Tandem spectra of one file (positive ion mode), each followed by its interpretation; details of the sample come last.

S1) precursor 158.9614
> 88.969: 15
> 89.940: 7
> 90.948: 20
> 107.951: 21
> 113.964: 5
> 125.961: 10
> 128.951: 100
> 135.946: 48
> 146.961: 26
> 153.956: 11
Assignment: Likely inorganic or metal-containing ion. Confidence 0.80. Observed at 111 s.

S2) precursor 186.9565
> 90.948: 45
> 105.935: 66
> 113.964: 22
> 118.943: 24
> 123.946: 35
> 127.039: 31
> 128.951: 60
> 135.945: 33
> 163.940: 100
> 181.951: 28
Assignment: Likely inorganic or metal-containing ion. Confidence 0.80. Observed at 122 s.

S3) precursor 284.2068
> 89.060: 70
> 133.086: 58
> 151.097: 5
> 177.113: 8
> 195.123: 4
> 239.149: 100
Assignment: [M+NH4]+ of C12H26O6; best candidate, uncertain: 3,6,9,12,15-Pentaoxaheptadecan-1-ol, CCOCCOCCOCCOCCOCCO. Class: Organooxygen compounds. Confidence 0.55. Observed at 137 s.
Peak formulas, by exact mass: 89.060 = C4H9O2+ (loss of C8H21NO4); 133.086 = C6H13O3+ (loss of C6H17NO3); 151.097 = C6H15O4+ (loss of C6H15NO2); 195.123 = C8H19O5+ (loss of C4H11NO); 239.149 = C10H23O6+ (loss of C2H7N)
Candidates for C12H26O6 [M+NH4]+, with the chance of each: 0.55 3,6,9,12,15-Pentaoxaheptadecan-1-ol, CCOCCOCCOCCOCCOCCO; 0.45 other

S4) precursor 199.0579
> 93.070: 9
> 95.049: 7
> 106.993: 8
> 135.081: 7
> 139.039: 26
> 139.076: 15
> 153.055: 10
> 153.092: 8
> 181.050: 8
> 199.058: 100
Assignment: Ion formula C7H12NaO5+; adduct and structure open. This ion alone may not settle the call. Observed at 144 s.

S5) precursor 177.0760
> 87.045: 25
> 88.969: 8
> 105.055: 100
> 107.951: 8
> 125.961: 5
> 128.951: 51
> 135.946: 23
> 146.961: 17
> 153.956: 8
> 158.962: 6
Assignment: C7H13O5+; most likely C7H12O5 as [M+H]+. No structure assigned. Confidence 0.86. Observed at 145 s.
Peak formulas, by exact mass: 87.045 = C4H7O2+ (loss of C3H6O3); 105.055 = C4H9O3+ (loss of C3H4O2)
Candidates for C7H12O5 [M+H]+, with the chance of each: 0.08 2-(3-hydroxybutanoyloxy)propanoic acid, CC(O)CC(=O)OC(C)C(=O)O (in silico); 0.07 (1-methoxy-1-oxopropan-2-yl) 2-hydroxypropanoate, COC(=O)C(C)OC(=O)C(C)O; 0.06 3-(3-hydroxypropanoyloxy)butanoic acid, CC(CC(=O)O)OC(=O)CCO; 0.04 3-(3-hydroxybutanoyloxy)propanoic acid, CC(O)CC(=O)OCCC(=O)O; 0.75 other

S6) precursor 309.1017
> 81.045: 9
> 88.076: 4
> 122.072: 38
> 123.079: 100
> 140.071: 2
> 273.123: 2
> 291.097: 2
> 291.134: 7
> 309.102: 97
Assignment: Ion formula probably C13H17N4O3S+. Confidence 0.66. Observed at 145 s.
Peak formulas, by exact mass: 81.045 = C4H5N2+; 88.076 = C4H10NO+; 122.072 = C6H8N3+ (loss of C7H9NO3S); 123.079 = C6H9N3+•; 309.102 = C13H17N4O3S+ precursor
Candidates, with the chance of each: 0.30 cycotiamine, CC(=C1CCOC(=O)S1)N(C=O)Cc1cnc(C)nc1N as [M+H]+; 0.06 Cc1ncc(C[n+]2csc(CCOC(=O)O)c2C)c(N)n1 as [M]+ (in silico); 0.64 other

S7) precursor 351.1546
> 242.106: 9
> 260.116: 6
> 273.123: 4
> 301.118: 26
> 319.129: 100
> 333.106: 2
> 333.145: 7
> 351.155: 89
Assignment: C17H23N2O6+; most likely C17H22N2O6 as [M+H]+. No structure assigned. Confidence 0.87. Observed at 146 s.
Peak formulas, by exact mass: 301.118 = C16H17N2O4+ (loss of CH6O2); 319.129 = C16H19N2O5+ (loss of CH4O); 333.145 = C17H21N2O5+ (loss of H2O); 351.155 = C17H23N2O6+ precursor

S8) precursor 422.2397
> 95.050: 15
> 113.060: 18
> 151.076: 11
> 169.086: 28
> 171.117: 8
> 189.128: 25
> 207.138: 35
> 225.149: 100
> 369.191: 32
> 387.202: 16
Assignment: C19H36NO9+; most likely C19H32O9 as [M+NH4]+. No structure assigned. Confidence 0.75. Observed at 146 s.
Peak formulas, by exact mass: 95.050 = C6H7O+; 113.060 = C6H9O2+; 151.076 = C9H11O2+; 169.086 = C9H13O3+; 171.117 = C13H15+; 189.128 = C13H17O+; 207.138 = C13H19O2+; 225.149 = C13H21O3+ (loss of C6H15NO6); 369.191 = C19H29O7+ (loss of 2 H2O + NH3); 387.202 = C19H31O8+ (loss of H2O + NH3)
Candidates for C19H32O9 [M+NH4]+, with the chance of each: 0.10 CC1=CCC2(O)C(C)(CC(O)C(OC3OC(CO)C(O)C(O)C3O)C2(C)C)O1; 0.04 CC(O)C=C=C1C(C)(C)CC(O)C(OC2OC(CO)C(O)C(O)C2O)C1(C)O; 0.04 Pisumionoside, CC(=O)C=CC1(O)C(C)(C)CC(OC2OC(CO)C(O)C(O)C2O)CC1(C)O; 0.82 other

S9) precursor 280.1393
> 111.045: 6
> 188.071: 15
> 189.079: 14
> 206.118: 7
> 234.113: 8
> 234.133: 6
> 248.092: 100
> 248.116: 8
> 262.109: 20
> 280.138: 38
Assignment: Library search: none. Tentative formulas, best first: C12H26NO2S2+, score 0.08. By mass alone: 111.045 C6H7O2+. Observed at 150 s.

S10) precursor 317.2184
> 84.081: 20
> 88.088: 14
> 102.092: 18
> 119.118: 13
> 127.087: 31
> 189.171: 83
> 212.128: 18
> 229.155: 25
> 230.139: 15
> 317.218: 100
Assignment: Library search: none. Tentative formulas, best first: C14H29N4O4+, score 0.84. If right, neutral C14H28N4O4, [M+H]+. If C14H29N4O4+: main product ions: 229.155 C11H21N2O3+, 212.128 C11H18NO3+, 189.171 C8H21N4O+, 127.087 C6H11N2O+, 119.118 C5H15N2O+, 102.092 C5H12NO+, 88.088 C3H10N3+, 84.081 C5H10N+. Observed at 152 s.

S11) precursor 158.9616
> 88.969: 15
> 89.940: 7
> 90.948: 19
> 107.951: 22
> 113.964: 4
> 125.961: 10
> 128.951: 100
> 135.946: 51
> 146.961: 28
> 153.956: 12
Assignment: Likely inorganic or metal-containing ion. Confidence 0.80. Observed at 154 s.

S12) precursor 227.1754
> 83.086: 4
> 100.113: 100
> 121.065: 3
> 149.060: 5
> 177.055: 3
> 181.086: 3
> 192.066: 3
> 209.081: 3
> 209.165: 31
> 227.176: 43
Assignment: [M+H]+ of C12H22N2O2; best candidate, uncertain: 1,8-diazacyclotetradecane-2,7-dione, O=C1CCCCC(=O)NCCCCCCN1. Confidence 0.61. Observed at 160 s.
Peak formulas, by exact mass: 83.086 = C6H11+ (loss of C6H12N2O2); 100.113 = C6H14N+ (loss of C6H9NO2); 209.165 = C12H21N2O+ (loss of H2O); 227.176 = C12H23N2O2+ precursor
Candidates for C12H22N2O2 [M+H]+, with the chance of each: 0.61 1,8-diazacyclotetradecane-2,7-dione, O=C1CCCCC(=O)NCCCCCCN1; 0.39 other

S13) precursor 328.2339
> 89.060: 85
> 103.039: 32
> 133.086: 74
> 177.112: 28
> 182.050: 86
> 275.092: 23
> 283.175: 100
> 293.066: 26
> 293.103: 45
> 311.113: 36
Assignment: Ion formula C14H34NO7+; adduct and structure open. A better scan would help confirm this. Observed at 161 s.

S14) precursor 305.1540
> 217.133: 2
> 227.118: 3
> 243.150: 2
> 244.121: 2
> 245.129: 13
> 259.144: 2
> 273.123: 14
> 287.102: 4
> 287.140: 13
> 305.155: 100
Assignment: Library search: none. Formula: undetermined. Observed at 161 s.

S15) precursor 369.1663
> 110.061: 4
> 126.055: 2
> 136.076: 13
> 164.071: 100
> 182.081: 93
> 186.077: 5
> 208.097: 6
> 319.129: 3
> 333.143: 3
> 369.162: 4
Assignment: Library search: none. Tentative formulas, best first: C17H25N2O7+, score 0.71. If right, neutral C17H24N2O7, [M+H]+. If C17H25N2O7+: assigned ions: 208.097 C11H14NO3+, 186.077 C8H12NO4+, 182.081 C9H12NO3+, 164.071 C9H10NO2+, 136.076 C8H10NO+, 110.061 C6H8NO+. Observed at 162 s.

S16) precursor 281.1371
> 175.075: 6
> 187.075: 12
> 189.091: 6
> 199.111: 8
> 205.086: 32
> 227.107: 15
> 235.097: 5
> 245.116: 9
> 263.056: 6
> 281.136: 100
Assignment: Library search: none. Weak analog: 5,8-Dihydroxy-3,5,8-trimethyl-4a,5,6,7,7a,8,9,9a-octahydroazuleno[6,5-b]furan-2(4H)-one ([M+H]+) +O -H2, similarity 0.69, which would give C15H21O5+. Tentative formulas, best first: C15H21O5+, score 0.13. Neutral losses: 2 H2O to 245.116, C2H6O to 235.097, 3 H2O to 227.107. Observed at 163 s.

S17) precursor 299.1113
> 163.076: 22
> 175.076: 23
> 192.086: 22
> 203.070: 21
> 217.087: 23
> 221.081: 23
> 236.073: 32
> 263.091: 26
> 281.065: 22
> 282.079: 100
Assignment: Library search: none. Formula: undetermined. Neutral losses: 2 H2O to 263.091. Observed at 164 s.

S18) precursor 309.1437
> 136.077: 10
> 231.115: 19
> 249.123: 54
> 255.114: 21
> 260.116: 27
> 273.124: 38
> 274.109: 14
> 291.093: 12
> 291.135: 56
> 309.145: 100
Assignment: Ion formula probably C15H21N2O5+. A better scan would help confirm this. Confidence 0.76. Observed at 165 s.
Peak formulas, by exact mass: 136.077 = C8H10NO+ (loss of C7H11NO4); 231.115 = C13H15N2O2+ (loss of C2H6O3); 249.123 = C13H17N2O3+ (loss of C2H4O2); 255.114 = C15H15N2O2+ (loss of 3 H2O); 260.116 = C14H16N2O3+•; 273.124 = C15H17N2O3+ (loss of 2 H2O); 274.109 = C15H16NO4+ (loss of H2O + NH3); 291.135 = C15H19N2O4+ (loss of H2O); 309.145 = C15H21N2O5+ precursor

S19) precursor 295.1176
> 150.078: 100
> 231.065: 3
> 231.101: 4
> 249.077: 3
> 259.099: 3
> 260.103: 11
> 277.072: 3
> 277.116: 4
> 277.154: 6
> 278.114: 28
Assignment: Ion formula probably C15H19O6+. A better scan would help confirm this. Much of the strong signal is not assigned to this ion. Observed at 165 s.

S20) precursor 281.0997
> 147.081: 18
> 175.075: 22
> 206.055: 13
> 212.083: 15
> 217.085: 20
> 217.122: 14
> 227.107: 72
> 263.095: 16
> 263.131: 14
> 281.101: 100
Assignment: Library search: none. Formula: undetermined. Neutral losses: CH2O2 + H2O to 217.085. Observed at 169 s.

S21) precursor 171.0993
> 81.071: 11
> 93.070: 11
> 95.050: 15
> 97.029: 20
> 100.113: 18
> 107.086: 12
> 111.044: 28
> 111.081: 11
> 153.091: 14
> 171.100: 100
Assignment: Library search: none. Formula: undetermined. By mass alone: 97.029 C5H5O2+, 95.050 C6H7O+. Observed at 170 s.

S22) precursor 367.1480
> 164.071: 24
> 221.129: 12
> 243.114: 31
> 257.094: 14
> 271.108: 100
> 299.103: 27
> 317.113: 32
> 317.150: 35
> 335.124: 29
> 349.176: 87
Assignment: Ion formula probably C21H20FN2O3+. A better scan would help confirm this. Observed at 171 s.

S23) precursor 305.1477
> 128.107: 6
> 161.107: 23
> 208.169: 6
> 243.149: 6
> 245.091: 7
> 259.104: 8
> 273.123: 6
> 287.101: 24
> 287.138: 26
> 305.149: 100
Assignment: Ion formula probably C14H22N2NaO4+. Confidence 0.60. Observed at 172 s.
Peak formulas, by exact mass: 128.107 = C7H14NO+ (loss of C7H8NNaO3); 161.107 = C10H13N2+ (loss of C4H9NaO4); 243.149 = C13H20N2NaO+ (loss of CH2O3); 245.091 = C11H14N2NaO3+ (loss of C3H8O); 273.123 = C13H18N2NaO3+ (loss of CH4O); 287.138 = C14H20N2NaO3+ (loss of H2O); 305.149 = C14H22N2NaO4+ precursor

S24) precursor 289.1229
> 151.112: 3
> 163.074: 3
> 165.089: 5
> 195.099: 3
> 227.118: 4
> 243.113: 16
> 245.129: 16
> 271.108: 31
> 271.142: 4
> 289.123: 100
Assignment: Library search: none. Formula: undetermined. Observed at 172 s.

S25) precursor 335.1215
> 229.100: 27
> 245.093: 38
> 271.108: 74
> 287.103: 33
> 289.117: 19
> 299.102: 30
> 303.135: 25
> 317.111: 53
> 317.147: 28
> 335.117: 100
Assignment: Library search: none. Formula: undetermined. Neutral losses: H2O to 317.111, 2 H2O to 299.102, CH2O2 to 289.117. Observed at 173 s.

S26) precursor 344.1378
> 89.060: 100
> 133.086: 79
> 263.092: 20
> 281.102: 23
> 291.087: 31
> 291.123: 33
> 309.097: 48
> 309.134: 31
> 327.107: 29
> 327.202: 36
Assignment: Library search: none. Formula: undetermined. By mass alone: 89.060 C4H9O2+. Observed at 173 s.

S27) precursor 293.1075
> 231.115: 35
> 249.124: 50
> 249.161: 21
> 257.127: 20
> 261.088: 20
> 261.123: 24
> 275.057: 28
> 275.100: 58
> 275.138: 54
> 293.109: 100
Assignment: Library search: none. Formula: undetermined. Observed at 173 s.

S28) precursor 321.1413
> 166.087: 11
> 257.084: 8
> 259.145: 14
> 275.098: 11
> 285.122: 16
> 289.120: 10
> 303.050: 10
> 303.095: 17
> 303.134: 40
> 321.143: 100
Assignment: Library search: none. Formula: undetermined. Neutral losses: 2 H2O to 285.122. Observed at 174 s.

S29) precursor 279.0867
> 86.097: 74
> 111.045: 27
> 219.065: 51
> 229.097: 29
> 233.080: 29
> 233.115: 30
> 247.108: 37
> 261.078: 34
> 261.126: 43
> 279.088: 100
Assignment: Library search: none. Formula: undetermined. By mass alone: 86.097 C5H12N+. Observed at 174 s.

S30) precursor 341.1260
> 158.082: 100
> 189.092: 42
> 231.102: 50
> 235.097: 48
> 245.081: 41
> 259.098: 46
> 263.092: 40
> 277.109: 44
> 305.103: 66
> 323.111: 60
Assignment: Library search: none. Formula: undetermined. Observed at 175 s.

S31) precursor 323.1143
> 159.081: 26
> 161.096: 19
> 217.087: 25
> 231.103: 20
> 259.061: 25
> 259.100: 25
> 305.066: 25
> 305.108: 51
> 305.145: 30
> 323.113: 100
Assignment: Ion formula probably C16H19O7+. A better scan would help confirm this. Confidence 0.66. Observed at 175 s.
Peak formulas, by exact mass: 159.081 = C11H11O+ (loss of C5H8O6); 161.096 = C11H13O+ (loss of C5H6O6); 217.087 = C13H13O3+ (loss of C3H6O4); 231.103 = C14H15O3+ (loss of C2H4O4); 259.061 = C14H11O5+ (loss of C2H8O2); 323.113 = C16H19O7+ precursor

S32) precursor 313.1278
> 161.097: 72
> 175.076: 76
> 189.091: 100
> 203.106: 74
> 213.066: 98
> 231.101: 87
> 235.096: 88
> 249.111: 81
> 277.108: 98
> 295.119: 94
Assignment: Likely calcium adduct ion: CaC12H26O5Na+. Confidence 0.56. Observed at 175 s.

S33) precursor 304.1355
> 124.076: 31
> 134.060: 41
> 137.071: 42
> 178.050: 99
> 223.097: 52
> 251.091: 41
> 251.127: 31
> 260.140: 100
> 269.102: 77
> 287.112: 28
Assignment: Likely metal adduct ion. Confidence 0.51. Observed at 176 s.

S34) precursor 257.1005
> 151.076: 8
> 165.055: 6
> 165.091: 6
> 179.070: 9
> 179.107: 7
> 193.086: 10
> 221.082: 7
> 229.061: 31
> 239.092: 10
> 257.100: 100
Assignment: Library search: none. Formula: undetermined. Neutral losses: H2O to 239.092, CH2O2 + H2O to 193.086. Observed at 176 s.

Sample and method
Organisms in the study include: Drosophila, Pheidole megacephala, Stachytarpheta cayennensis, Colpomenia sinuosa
Mass spectrometer: Q Exactive
Method: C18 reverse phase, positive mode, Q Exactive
Material: seawater dissolved organic matter
Extract: methanol (100%)
Latitude and longitude as deposited: 21.62 N, 158.02 W
Project: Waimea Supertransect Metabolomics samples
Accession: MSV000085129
